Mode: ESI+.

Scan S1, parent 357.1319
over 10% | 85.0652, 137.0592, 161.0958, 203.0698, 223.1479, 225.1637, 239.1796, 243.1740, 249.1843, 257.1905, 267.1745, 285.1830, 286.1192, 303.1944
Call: Tentative composition C20H21O6+. Eluted at 8.0 min.
Fragment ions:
- 85.0652: C5H9O+
- 137.0592: C8H9O2+
- 161.0958: C11H13O+
- 203.0698: C12H11O3+
- 223.1479: C17H19+
- 225.1637: C17H21+
- 286.1192: C17H18O4+•

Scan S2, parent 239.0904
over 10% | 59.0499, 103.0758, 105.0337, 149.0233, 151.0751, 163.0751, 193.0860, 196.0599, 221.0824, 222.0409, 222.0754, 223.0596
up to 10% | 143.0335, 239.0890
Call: Likely formula C12H14O5 ([M+H]+, ion C12H15O5+). A better scan would help confirm this. Eluted at 8.0 min.
Fragment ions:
- 59.0499: C3H7O+
- 103.0758: C5H11O2+
- 105.0337: C7H5O+
- 143.0335: C6H7O4+ loss of C6H8O
- 149.0233: C8H5O3+ loss of C4H10O2
- 151.0751: C9H11O2+ loss of C3H4O3
- 163.0751: C10H11O2+ loss of C2H4O3
- 193.0860: C11H13O3+ loss of CH2O2
- 223.0596: C11H11O5+ loss of CH4
- 239.0890: C12H15O5+ (precursor)

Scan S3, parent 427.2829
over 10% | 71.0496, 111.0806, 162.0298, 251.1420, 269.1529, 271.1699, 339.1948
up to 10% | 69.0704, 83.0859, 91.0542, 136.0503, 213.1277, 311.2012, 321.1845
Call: Tentative composition C27H39O4+. Eluted at 8.0 min.
Fragment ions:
- 69.0704: C5H9+
- 71.0496: C4H7O+
- 83.0859: C6H11+
- 91.0542: C7H7+
- 111.0806: C7H11O+
- 213.1277: C15H17O+
- 251.1420: C18H19O+
- 269.1529: C18H21O2+
- 271.1699: C18H23O2+
- 311.2012: C21H27O2+
- 339.1948: C22H27O3+ loss of C5H12O

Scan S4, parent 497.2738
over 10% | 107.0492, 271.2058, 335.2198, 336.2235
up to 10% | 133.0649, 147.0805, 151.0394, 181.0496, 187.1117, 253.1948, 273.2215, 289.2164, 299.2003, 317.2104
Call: Tentative composition C26H41O9+. Eluted at 8.0 min.
Fragment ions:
- 107.0492: C7H7O+
- 133.0649: C9H9O+
- 147.0805: C10H11O+
- 181.0496: C9H9O4+
- 187.1117: C13H15O+
- 253.1948: C19H25+
- 271.2058: C19H27O+
- 273.2215: C19H29O+
- 289.2164: C19H29O2+
- 317.2104: C20H29O3+
- 335.2198: C20H31O4+

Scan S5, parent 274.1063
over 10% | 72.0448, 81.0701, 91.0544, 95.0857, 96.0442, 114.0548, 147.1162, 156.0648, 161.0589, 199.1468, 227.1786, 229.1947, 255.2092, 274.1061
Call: Tentative composition C15H16NO4+. Eluted at 8.0 min.
Fragment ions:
- 72.0448: C3H6NO+
- 81.0701: C6H9+
- 91.0544: C7H7+
- 95.0857: C7H11+
- 96.0442: C5H6NO+
- 114.0548: C5H8NO2+
- 156.0648: C7H10NO3+
- 161.0589: C10H9O2+
- 274.1061: C15H16NO4+ (precursor)

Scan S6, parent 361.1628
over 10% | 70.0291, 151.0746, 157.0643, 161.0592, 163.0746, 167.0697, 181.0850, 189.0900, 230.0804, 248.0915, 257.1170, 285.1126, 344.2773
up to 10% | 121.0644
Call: Ion formula C20H25O6+; adduct and structure open. Eluted at 8.0 min.
Fragment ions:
- 121.0644: C8H9O+
- 151.0746: C9H11O2+
- 157.0643: C11H9O+
- 161.0592: C10H9O2+
- 163.0746: C10H11O2+
- 167.0697: C9H11O3+
- 181.0850: C10H13O3+
- 189.0900: C12H13O2+
- 257.1170: C16H17O3+
- 285.1126: C17H17O4+ loss of C3H8O2

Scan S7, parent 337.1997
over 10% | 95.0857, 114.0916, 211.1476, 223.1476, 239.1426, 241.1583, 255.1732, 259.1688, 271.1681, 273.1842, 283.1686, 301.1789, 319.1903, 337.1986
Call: Likely formula C19H28O5 ([M+H]+, ion C19H29O5+). Eluted at 8.1 min.
Ranked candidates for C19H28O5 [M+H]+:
- 0.44 2,3-Seco-5-androstan-17-one-2,3-dicarboxylic acid, CC12CCC3C(CCC(CC(=O)O)C3(C)CC(=O)O)C1CCC2=O
- 0.17 CC12CCC3C(CC(=O)C4(O)CC(O)CCC34C)C1CC(=O)OC2
- 0.04 CC12CCC3C(CC(=O)C4CC(O)C(O)CC43C)C1CCC(=O)O2
- 0.35 other
Fragment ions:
- 95.0857: C7H11+
- 211.1476: C16H19+
- 223.1476: C17H19+
- 239.1426: C17H19O+ loss of C2H10O4
- 241.1583: C17H21O+ loss of C2H8O4
- 255.1732: C18H23O+ loss of CH6O4
- 259.1688: C17H23O2+ loss of C2H6O3
- 271.1681: C18H23O2+ loss of CH6O3
- 273.1842: C18H25O2+ loss of CH2O2 + H2O
- 283.1686: C19H23O2+ loss of 3 H2O
- 301.1789: C19H25O3+ loss of 2 H2O
- 319.1903: C19H27O4+ loss of H2O
- 337.1986: C19H29O5+ (precursor)

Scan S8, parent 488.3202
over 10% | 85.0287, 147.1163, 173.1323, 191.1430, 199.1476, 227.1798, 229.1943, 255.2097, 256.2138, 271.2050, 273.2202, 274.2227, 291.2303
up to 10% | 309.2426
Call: Likely formula C25H42O8 ([M+NH4]+, ion C25H46NO8+). Eluted at 8.1 min.
Fragment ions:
- 85.0287: C4H5O2+
- 147.1163: C11H15+
- 173.1323: C13H17+
- 191.1430: C13H19O+
- 199.1476: C15H19+
- 227.1798: C17H23+
- 229.1943: C17H25+
- 255.2097: C19H27+
- 291.2303: C19H31O2+
- 309.2426: C19H33O3+

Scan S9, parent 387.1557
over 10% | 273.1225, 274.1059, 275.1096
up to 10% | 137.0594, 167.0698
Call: Formula candidates: C17H27N2O6S+ 0.18. Eluted at 8.1 min.

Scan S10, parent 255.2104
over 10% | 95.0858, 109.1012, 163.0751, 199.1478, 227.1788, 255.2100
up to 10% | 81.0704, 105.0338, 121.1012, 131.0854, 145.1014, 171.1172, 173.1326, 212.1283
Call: Tentative composition C19H27+. Eluted at 8.1 min.
Fragment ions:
- 81.0704: C6H9+
- 95.0858: C7H11+
- 109.1012: C8H13+
- 121.1012: C9H13+
- 131.0854: C10H11+
- 145.1014: C11H13+
- 171.1172: C13H15+ loss of C6H12
- 173.1326: C13H17+ loss of C6H10
- 199.1478: C15H19+ loss of C4H8
- 227.1788: C17H23+ loss of C2H4
- 255.2100: C19H27+ (precursor)

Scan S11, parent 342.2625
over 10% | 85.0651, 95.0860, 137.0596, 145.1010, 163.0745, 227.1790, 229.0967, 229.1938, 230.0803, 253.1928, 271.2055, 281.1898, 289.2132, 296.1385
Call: Tentative composition C19H36NO4+. Eluted at 8.1 min.

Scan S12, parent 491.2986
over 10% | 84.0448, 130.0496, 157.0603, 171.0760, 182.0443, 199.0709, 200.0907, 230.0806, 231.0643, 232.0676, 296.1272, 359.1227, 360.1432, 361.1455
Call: By mass alone: 171.0760 C7H11N2O3+, 157.0603 C6H9N2O3+, 130.0496 C5H8NO3+, 84.0448 C4H6NO+. Eluted at 8.1 min.

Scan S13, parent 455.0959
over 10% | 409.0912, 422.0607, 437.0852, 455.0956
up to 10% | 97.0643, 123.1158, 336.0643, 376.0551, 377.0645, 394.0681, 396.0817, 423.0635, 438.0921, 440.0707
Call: Likely formula C23H18O10 ([M+H]+, ion C23H19O10+). Eluted at 8.1 min.
Fragment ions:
- 97.0643: C6H9O+
- 377.0645: C21H13O7+ loss of C2H6O3
- 396.0817: C21H16O8+•
- 409.0912: C22H17O8+ loss of CH2O2
- 422.0607: C22H14O9+•
- 437.0852: C23H17O9+ loss of H2O
- 438.0921: C23H18O9+•
- 455.0956: C23H19O10+ (precursor)

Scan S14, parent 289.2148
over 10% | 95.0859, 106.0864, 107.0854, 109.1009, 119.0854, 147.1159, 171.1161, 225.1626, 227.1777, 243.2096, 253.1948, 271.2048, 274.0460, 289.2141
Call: Ion formula C19H29O2+; adduct and structure open. Eluted at 8.2 min.
Fragment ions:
- 95.0859: C7H11+
- 107.0854: C8H11+
- 109.1009: C8H13+
- 119.0854: C9H11+
- 147.1159: C11H15+
- 171.1161: C13H15+
- 225.1626: C17H21+ loss of C2H8O2
- 243.2096: C18H27+ loss of CH2O2
- 253.1948: C19H25+ loss of 2 H2O
- 271.2048: C19H27O+ loss of H2O
- 289.2141: C19H29O2+ (precursor)

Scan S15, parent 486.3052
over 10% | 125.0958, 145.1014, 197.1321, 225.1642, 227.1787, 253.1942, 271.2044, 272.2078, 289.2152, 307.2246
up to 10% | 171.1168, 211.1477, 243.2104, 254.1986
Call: Likely formula C25H40O8 ([M+NH4]+, ion C25H44NO8+). Eluted at 8.2 min.
Ranked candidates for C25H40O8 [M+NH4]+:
- 0.15 CC1(CCOC2OC(CO)C(O)C(O)C2O)C=C2C(=O)CC3C(C)(O)CCCC3(C)C2CC1
- 0.85 other
Fragment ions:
- 125.0958: C8H13O+
- 145.1014: C11H13+
- 171.1168: C13H15+
- 197.1321: C15H17+
- 211.1477: C16H19+
- 225.1642: C17H21+
- 227.1787: C17H23+
- 243.2104: C18H27+
- 253.1942: C19H25+
- 289.2152: C19H29O2+

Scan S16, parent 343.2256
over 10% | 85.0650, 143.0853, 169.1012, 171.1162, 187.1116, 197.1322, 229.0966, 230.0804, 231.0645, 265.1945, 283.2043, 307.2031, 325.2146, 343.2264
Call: Ion formula C22H31O3+; adduct and structure open. Eluted at 8.2 min.
Ranked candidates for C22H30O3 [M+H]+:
- 0.26 megestrol, CC(=O)C1(O)CCC2C3C=C(C)C4=CC(=O)CCC4(C)C3CCC21C
- 0.05 C=C1CC2(CC)C(=O)CCC2C2CC=C3CC4(CCC3C12)OCCO4
- 0.69 other
Fragment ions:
- 85.0650: C5H9O+
- 143.0853: C11H11+
- 169.1012: C13H13+
- 171.1162: C13H15+
- 187.1116: C13H15O+
- 197.1322: C15H17+
- 265.1945: C20H25+ loss of C2H6O3
- 283.2043: C20H27O+ loss of C2H4O2
- 325.2146: C22H29O2+ loss of H2O
- 343.2264: C22H31O3+ (precursor)

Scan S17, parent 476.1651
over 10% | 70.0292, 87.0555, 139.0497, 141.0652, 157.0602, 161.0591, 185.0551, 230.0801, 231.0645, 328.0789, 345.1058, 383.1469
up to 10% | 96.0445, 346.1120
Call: Formula candidates: C22H26N3O9+ 0.12. By mass alone: 157.0602 C6H9N2O3+, 141.0652 C6H9N2O2+, 139.0497 C6H7N2O2+, 96.0445 C5H6NO+, 87.0555 C3H7N2O+, 70.0292 C3H4NO+. Eluted at 8.2 min.

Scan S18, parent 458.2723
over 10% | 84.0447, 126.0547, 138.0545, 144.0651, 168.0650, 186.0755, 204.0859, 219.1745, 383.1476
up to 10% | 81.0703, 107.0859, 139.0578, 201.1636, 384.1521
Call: Tentative composition C23H40NO8+. This spectrum alone may not be enough to confirm it. Eluted at 8.2 min.
Fragment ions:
- 81.0703: C6H9+
- 107.0859: C8H11+
- 168.0650: C8H10NO3+
- 186.0755: C8H12NO4+
- 201.1636: C15H21+
- 204.0859: C8H14NO5+
- 219.1745: C15H23O+

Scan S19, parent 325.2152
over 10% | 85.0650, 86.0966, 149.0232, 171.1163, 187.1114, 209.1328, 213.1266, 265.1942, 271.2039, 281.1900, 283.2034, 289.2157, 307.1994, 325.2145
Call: Neutral losses: C2H4O2 to 265.1942. By mass alone: 171.1163 C13H15+, 86.0966 C5H12N+, 85.0650 C5H9O+. Eluted at 8.2 min.

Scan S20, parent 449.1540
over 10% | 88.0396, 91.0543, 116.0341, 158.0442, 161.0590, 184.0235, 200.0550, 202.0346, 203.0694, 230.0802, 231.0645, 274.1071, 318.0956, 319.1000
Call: Formula candidates: C21H25N2O9+ 0.29. By mass alone: 116.0341 C4H6NO3+, 91.0543 C7H7+, 88.0396 C3H6NO2+. Eluted at 8.2 min.

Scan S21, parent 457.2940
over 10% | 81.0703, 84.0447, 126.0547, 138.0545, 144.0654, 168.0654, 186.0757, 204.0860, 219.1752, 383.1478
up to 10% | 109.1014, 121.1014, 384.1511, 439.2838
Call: By mass alone: 144.0654 C6H10NO3+, 121.1014 C9H13+, 109.1014 C8H13+, 84.0447 C4H6NO+, 81.0703 C6H9+. Eluted at 8.2 min.

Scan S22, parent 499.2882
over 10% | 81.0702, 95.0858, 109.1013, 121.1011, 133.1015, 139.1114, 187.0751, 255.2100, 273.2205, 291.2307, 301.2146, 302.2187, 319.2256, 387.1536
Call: Likely formula C26H42O9 ([M+H]+, ion C26H43O9+). Eluted at 8.2 min.
Ranked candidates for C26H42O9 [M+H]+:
- 0.28 CC1(C(=O)OC2OC(CO)C(O)C(O)C2O)CCCC2(C)C3CCC4CC3(CCC12)CC4(O)CO
- 0.03 CC1(C(O)CO)CC=C2C(CCC3C(C)(C(=O)OC4OC(CO)C(O)C(O)C4O)CCCC23C)C1
- 0.69 other
Fragment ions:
- 81.0702: C6H9+
- 95.0858: C7H11+
- 109.1013: C8H13+
- 121.1011: C9H13+
- 133.1015: C10H13+
- 139.1114: C9H15O+
- 187.0751: C12H11O2+
- 255.2100: C19H27+
- 273.2205: C19H29O+
- 291.2307: C19H31O2+
- 301.2146: C20H29O2+
- 319.2256: C20H31O3+

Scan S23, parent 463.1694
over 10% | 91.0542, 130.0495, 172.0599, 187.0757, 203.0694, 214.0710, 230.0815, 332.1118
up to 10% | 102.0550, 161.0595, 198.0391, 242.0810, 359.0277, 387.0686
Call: Formula candidates: C22H27N2O9+ 0.14. By mass alone: 130.0495 C5H8NO3+, 102.0550 C4H8NO2+, 91.0542 C7H7+. Eluted at 8.3 min.

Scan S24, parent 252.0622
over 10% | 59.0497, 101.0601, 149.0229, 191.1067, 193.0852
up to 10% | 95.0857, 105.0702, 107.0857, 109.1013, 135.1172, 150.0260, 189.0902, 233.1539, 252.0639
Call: Tentative composition C10H15KNO4+. Eluted at 8.3 min.
Fragment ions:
- 59.0497: C3H7O+
- 95.0857: C7H11+
- 101.0601: C5H9O2+
- 105.0702: C8H9+
- 107.0857: C8H11+
- 109.1013: C8H13+
- 149.0229: C8H5O3+
- 252.0639: C10H15KNO4+ (precursor)

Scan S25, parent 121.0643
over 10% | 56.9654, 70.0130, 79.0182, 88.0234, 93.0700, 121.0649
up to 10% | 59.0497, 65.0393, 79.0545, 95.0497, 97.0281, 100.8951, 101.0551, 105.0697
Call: Ion formula C8H9O+; adduct and structure open. Eluted at 8.3 min.

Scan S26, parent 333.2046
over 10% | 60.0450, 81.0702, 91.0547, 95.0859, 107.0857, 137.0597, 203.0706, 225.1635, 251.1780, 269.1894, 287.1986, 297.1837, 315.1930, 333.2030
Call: Ion formula C20H29O4+; adduct and structure open. Eluted at 8.3 min.
Ranked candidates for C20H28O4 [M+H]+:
- 0.05 CC(C)(O)c1ccc2c(c1)C(O)CC1C(C)(C(=O)O)CCCC21C
- 0.05 7beta,18-Dihydroxykaurenolide, C=C1CC23CC1CCC2C1(C)CCCC2(CO)C(=O)OC(C21)C3O
- 0.04 C=C1C(=O)OC2C=C(C)CC(O)C=C(C)CCC=C(C)CC(O)C12
- 0.86 other
Fragment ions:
- 81.0702: C6H9+
- 91.0547: C7H7+
- 95.0859: C7H11+
- 107.0857: C8H11+
- 137.0597: C8H9O2+
- 203.0706: C12H11O3+
- 225.1635: C17H21+
- 251.1780: C19H23+ loss of CH6O4
- 269.1894: C19H25O+ loss of CH2O2 + H2O
- 287.1986: C19H27O2+ loss of CH2O2
- 297.1837: C20H25O2+ loss of 2 H2O
- 333.2030: C20H29O4+ (precursor)

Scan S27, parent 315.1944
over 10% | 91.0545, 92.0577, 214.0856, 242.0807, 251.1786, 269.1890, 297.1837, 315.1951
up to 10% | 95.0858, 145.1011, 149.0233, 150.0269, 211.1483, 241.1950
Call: Ion formula C20H27O3+; adduct and structure open. Much of the strong signal is not assigned to this ion. Eluted at 8.4 min.

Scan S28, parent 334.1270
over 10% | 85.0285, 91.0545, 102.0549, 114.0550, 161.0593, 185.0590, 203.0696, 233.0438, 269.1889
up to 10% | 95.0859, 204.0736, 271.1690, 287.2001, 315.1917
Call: Tentative composition C17H20NO6+. Eluted at 8.4 min.
Fragment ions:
- 85.0285: C4H5O2+
- 91.0545: C7H7+
- 95.0859: C7H11+
- 102.0549: C4H8NO2+
- 114.0550: C5H8NO2+
- 161.0593: C10H9O2+
- 185.0590: C12H9O2+
- 203.0696: C12H11O3+
- 233.0438: C12H9O5+

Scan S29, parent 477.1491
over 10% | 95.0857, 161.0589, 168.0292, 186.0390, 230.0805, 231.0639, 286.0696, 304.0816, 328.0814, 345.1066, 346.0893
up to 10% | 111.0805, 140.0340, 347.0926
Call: Formula candidates: C22H25N2O10+ 0.26. Neutral losses: C5H8O4 to 345.1066. By mass alone: 140.0340 C6H6NO3+, 111.0805 C7H11O+, 95.0857 C7H11+. Eluted at 8.4 min.

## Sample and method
Organisms in the study include: Bacteria, Fungi
Mass spectrometer: Q Exactive Plus
Study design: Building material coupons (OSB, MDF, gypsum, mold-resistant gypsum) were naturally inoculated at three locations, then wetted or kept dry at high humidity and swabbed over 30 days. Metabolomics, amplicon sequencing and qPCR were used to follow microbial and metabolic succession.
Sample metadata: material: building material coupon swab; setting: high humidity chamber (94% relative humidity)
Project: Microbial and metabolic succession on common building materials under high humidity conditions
Keywords: metabolomics, built environment
